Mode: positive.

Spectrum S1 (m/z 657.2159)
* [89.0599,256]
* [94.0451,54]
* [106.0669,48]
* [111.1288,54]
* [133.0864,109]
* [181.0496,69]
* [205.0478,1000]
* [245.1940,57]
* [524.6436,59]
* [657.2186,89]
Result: By mass alone: 133.0864 C6H13O3+, 89.0599 C4H9O2+. RT 2.7 min.

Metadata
MS platform: Q Exactive
Method: C18 RP-UHPLC Q Exactive positive
Run type: blank
Project: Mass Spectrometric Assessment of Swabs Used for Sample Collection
Tags: Swab, metabolomics, GNPS, feces
